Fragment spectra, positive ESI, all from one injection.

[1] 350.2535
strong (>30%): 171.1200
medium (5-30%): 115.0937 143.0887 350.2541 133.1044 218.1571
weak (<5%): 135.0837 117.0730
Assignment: Candidate ion formulas, none certain: C18H40NOS2+ (score 0.13, explains 82%). RT 550 s.

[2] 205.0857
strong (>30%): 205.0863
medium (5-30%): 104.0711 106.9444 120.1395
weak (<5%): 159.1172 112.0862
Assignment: Composition C12H13O3+; not identified further. This scan alone may not settle the call. RT 549 s.

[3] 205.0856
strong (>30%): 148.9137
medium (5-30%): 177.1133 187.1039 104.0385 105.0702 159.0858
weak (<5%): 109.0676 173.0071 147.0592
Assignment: Tentative composition C12H13O3+. This scan alone may not settle the call. Some main peaks are unassigned, so the spectrum may be mixed. RT 559 s.

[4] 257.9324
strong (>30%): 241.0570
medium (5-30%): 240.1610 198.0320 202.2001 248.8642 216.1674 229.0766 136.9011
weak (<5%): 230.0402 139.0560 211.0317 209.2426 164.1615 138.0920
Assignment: Reads as inorganic or metal-containing ion. This scan alone may not settle the call. Estimated probability 0.67. RT 579 s.

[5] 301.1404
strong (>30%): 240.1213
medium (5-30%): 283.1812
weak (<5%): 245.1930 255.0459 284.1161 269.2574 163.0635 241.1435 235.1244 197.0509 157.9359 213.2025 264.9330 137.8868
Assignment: Composition C16H22NaO4+; not identified further. Another ion of the same compound would help confirm this. RT 577 s.

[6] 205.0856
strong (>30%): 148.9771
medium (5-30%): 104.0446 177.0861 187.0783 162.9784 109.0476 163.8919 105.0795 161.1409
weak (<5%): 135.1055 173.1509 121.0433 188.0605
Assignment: Tentative composition C12H13O3+. This scan alone may not settle the call. Some main peaks are unassigned, so the spectrum may be mixed. RT 577 s.

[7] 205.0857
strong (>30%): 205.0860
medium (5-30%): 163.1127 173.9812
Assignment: Composition C12H13O3+; not identified further. This scan alone may not settle the call. RT 568 s.

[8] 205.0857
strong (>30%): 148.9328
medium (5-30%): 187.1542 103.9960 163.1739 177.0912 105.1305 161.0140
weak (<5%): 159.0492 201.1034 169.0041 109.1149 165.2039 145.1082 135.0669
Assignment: Composition C12H13O3+; not identified further. This scan alone may not settle the call. Some main peaks are unassigned, so the spectrum may be mixed. RT 549 s.

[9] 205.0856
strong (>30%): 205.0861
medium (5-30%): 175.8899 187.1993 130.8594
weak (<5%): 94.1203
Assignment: Tentative composition C12H13O3+. This scan alone may not settle the call. RT 558 s.

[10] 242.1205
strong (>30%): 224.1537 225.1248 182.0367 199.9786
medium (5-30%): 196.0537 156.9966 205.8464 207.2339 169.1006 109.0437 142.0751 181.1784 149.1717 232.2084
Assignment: Tentative composition C12H20NO2S+. This scan alone may not settle the call. Some main peaks are unassigned, so the spectrum may be mixed. RT 563 s.

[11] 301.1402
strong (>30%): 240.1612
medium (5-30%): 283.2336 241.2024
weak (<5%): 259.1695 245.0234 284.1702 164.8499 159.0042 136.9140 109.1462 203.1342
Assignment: Composition C16H22NaO4+; not identified further. Another ion of the same compound would help confirm this. RT 558 s.

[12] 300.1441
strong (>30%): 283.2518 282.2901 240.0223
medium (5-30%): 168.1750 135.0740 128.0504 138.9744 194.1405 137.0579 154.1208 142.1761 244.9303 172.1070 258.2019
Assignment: Low-mass fragments fit 128.0504 C9H6N+. RT 559 s.

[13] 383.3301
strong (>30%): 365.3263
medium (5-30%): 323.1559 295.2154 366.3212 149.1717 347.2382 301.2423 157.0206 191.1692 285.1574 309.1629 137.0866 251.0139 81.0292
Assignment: Tentative composition C27H43O+. RT 556 s.

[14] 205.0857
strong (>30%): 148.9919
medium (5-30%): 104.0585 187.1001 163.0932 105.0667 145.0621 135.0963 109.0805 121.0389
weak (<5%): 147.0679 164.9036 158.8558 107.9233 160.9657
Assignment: Tentative composition C12H13O3+. This scan alone may not settle the call. Some main peaks are unassigned, so the spectrum may be mixed. RT 568 s.

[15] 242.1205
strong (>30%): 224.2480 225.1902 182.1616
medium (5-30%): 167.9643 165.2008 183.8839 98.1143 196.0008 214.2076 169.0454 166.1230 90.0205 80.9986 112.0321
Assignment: Tentative composition C12H20NO2S+. This scan alone may not settle the call. Some main peaks are unassigned, so the spectrum may be mixed. RT 572 s.

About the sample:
MS platform: LTQ Velos ETD
Run type: blank
Method: LC-MS/MS lipidomics positive mode
Study: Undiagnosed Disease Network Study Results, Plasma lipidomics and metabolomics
